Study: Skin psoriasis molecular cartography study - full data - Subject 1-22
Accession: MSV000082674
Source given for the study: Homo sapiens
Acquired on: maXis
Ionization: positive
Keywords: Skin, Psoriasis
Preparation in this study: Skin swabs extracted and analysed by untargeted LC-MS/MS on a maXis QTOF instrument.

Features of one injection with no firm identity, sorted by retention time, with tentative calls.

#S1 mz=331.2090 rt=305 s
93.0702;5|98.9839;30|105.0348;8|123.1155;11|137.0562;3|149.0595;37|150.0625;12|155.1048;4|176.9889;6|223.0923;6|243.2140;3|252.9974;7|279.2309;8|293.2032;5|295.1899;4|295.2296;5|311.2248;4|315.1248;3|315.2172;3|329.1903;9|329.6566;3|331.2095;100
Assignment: Ion formula probably C17H31O6+. A better scan would help confirm this.

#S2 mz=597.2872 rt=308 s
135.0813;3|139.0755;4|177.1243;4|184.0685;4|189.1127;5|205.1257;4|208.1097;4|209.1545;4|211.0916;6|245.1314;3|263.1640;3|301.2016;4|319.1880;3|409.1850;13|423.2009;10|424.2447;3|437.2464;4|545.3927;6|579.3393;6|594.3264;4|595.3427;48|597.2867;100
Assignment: Ion formula C28H46NaO12+; adduct and structure open. Another ion of the same compound would help confirm this.

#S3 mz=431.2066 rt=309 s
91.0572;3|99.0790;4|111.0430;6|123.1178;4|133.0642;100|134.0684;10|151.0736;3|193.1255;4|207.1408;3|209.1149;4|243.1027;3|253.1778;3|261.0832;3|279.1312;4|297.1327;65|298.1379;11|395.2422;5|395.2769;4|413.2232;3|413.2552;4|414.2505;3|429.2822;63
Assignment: Ion formula probably C24H31O7+. A better scan would help confirm this.
Assigned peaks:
  m/z 297.1327 C15H21O6+
  m/z 133.0642 C9H9O+
  m/z 111.0430 C6H7O2+

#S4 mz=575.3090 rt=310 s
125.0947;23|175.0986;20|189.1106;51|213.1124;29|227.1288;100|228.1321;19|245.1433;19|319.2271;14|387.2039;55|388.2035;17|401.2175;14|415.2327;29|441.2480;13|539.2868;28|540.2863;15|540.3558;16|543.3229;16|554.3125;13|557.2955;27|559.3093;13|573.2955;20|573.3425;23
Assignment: Ion formula probably C28H47O12+.
Assigned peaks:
  m/z 557.2955 C28H45O11+ loss of H2O
  m/z 539.2868 C28H43O10+ loss of 2 H2O
  m/z 441.2480 C23H37O8+
  m/z 415.2327 C21H35O8+
  m/z 401.2175 C20H33O8+
  m/z 387.2039 C19H31O8+
  m/z 319.2271 C20H31O3+
  m/z 227.1288 C12H19O4+
  m/z 213.1124 C11H17O4+
  m/z 189.1106 C9H17O4+

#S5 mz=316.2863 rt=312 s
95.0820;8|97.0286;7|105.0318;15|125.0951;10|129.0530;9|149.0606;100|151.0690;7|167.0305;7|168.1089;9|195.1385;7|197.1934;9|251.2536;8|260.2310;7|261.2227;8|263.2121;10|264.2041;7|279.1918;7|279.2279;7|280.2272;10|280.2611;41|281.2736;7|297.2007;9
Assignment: Ion formula probably C18H38NO3+. A better scan would help confirm this.

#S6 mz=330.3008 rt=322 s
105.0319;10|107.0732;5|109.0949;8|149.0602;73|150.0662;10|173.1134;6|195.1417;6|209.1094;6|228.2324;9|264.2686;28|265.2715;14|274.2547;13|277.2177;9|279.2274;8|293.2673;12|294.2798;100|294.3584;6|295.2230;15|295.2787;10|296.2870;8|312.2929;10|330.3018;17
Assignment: Ion formula C19H40NO3+; adduct and structure open.

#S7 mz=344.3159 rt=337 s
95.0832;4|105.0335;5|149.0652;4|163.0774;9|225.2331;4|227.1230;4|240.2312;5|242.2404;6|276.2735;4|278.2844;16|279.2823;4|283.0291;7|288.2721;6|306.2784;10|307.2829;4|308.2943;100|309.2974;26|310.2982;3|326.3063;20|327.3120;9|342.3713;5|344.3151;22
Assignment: Ion formula C20H42NO3+; adduct and structure open. A better scan would help confirm this.
Assigned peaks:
  m/z 344.3151 precursor
  m/z 326.3063 C20H40NO2+ loss of H2O
  m/z 308.2943 C20H38NO+ loss of 2 H2O
  m/z 278.2844 C19H36N+ loss of CH6O3
  m/z 240.2312 C15H30NO+

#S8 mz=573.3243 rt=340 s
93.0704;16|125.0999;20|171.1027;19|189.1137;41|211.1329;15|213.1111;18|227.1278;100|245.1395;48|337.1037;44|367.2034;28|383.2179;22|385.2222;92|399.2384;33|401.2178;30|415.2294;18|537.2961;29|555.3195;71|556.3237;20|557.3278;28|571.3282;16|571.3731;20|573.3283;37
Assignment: Small ions: 93.0704 C7H9+.

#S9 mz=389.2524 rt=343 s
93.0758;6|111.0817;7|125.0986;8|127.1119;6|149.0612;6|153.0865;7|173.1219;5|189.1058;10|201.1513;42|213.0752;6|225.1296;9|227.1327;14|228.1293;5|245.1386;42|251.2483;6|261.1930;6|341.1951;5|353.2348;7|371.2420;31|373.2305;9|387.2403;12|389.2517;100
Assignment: Ion formula C20H37O7+; adduct and structure open. A better scan would help confirm this.

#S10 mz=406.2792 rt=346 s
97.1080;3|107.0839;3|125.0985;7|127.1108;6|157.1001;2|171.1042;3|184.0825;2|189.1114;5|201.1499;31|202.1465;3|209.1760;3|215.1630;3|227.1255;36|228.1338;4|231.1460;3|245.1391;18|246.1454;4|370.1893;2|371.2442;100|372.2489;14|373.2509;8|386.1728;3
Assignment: Ion formula probably C20H40NO7+.
Assigned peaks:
  m/z 371.2442 C20H35O6+ loss of H2O + NH3
  m/z 245.1391 C12H21O5+
  m/z 201.1499 C11H21O3+
  m/z 189.1114 C9H17O4+
  m/z 127.1108 C8H15O+

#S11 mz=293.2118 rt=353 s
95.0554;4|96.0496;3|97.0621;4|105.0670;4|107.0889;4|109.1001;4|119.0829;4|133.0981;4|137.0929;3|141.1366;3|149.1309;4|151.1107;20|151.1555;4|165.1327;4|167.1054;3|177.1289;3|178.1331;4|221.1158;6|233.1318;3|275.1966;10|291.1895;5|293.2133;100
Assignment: Ion formula probably C18H29O3+.

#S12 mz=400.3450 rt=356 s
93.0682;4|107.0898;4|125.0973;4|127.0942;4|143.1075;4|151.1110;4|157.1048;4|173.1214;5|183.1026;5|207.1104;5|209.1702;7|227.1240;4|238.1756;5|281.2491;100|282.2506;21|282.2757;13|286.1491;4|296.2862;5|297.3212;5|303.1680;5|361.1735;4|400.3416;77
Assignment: Ion formula probably C23H46NO4+. A better scan would help confirm this.
Assigned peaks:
  m/z 400.3416 precursor
  m/z 281.2491 C18H33O2+
  m/z 183.1026 C10H15O3+
  m/z 151.1110 C10H15O+
  m/z 125.0973 C8H13O+
Ranked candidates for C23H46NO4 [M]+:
  2-[(3S)-3-acetyloxyhexadecanoyl]oxyethyl-trimethylazanium, CCCCCCCCCCCCCC(CC(=O)OCC[N+](C)(C)C)OC(C)=O: 23%
  CCCCCCC=CCCCCCCCC(=O)OCC[N+](C)(CCO)CCO: 3%
  other: 74%

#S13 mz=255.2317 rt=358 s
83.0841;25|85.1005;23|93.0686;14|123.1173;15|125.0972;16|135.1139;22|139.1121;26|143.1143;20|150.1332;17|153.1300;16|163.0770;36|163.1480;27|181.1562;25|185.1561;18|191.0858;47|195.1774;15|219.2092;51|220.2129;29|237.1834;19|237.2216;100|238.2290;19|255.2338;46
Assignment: Ion formula C16H31O2+; adduct and structure open.

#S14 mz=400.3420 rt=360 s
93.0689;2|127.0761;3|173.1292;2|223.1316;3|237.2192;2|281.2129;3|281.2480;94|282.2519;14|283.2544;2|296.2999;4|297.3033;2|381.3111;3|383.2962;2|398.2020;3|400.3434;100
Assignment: Ion formula C23H46NO4+; adduct and structure open. A better scan would help confirm this.
Assigned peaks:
  m/z 400.3434 precursor
  m/z 281.2480 C18H33O2+

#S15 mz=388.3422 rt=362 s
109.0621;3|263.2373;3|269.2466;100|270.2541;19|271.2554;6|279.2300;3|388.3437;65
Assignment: Ion formula probably C22H46NO4+. A better scan would help confirm this.
Assigned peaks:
  m/z 388.3437 precursor
  m/z 269.2466 C17H33O2+

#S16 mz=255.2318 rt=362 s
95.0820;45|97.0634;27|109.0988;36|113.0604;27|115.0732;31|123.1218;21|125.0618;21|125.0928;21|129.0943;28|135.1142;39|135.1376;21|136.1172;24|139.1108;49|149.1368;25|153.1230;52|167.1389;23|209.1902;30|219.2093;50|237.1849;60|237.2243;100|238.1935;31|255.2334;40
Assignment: Ion formula C16H31O2+; adduct and structure open. Some main peaks are unassigned, so the spectrum may be mixed.

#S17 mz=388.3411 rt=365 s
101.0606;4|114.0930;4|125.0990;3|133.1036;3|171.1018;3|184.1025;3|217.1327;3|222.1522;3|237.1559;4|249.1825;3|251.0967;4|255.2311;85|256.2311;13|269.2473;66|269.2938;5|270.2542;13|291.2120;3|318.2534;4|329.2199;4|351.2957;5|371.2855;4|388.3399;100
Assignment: Ion formula probably C22H46NO4+. A better scan would help confirm this.
Assigned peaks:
  m/z 388.3399 precursor
  m/z 269.2473 C17H33O2+
  m/z 255.2311 C16H31O2+
  m/z 101.0606 C5H9O2+

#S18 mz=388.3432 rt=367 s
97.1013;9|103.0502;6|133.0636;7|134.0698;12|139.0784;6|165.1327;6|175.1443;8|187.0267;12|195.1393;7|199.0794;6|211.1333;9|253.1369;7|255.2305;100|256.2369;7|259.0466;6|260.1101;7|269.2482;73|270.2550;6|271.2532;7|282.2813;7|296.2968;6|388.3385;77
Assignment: Ranked ion formulas (unconfirmed): C22H46NO4+ 0.70. Under C22H46NO4+: fragments: 296.2968 C19H38NO+, 282.2813 C18H36NO+, 269.2482 C17H33O2+, 255.2305 C16H31O2+, 211.1333 C12H19O3+, 195.1393 C12H19O2+, 133.0636 C9H9O+, 97.1013 C7H13+.

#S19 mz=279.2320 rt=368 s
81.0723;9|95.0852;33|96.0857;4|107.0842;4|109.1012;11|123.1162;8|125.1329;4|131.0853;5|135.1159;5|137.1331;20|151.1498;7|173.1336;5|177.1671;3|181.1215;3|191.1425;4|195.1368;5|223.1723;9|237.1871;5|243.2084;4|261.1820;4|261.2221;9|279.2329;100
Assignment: Ion formula C18H31O2+; adduct and structure open.
Assigned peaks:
  m/z 279.2329 precursor
  m/z 261.2221 C18H29O+ loss of H2O
  m/z 195.1368 C12H19O2+ loss of C6H12
  m/z 191.1425 C13H19O+ loss of C5H12O
  m/z 181.1215 C11H17O2+ loss of C7H14
  m/z 137.1331 C10H17+
  m/z 135.1159 C10H15+
  m/z 131.0853 C10H11+
  m/z 125.1329 C9H17+
  m/z 123.1162 C9H15+
  m/z 109.1012 C8H13+
  m/z 95.0852 C7H11+

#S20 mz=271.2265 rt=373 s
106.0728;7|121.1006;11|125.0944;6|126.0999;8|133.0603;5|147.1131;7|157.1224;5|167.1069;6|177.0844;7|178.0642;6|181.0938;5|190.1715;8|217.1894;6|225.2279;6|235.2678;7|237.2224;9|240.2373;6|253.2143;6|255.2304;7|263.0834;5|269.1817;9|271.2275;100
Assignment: Ion formula probably C16H31O3+.

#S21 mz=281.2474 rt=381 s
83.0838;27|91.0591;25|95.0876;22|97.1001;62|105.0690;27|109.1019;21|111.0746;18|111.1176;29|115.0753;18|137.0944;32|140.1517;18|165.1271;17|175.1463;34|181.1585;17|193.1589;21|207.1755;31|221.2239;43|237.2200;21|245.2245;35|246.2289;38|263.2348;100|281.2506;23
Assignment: Ion formula C18H33O2+; adduct and structure open.

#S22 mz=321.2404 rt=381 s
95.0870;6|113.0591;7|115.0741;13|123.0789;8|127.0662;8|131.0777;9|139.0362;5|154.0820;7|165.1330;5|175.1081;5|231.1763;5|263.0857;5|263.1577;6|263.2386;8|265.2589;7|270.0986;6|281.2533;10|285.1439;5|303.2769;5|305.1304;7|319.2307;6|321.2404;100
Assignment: Ion formula C18H34NaO3+; adduct and structure open. Another ion of the same compound would help confirm this.
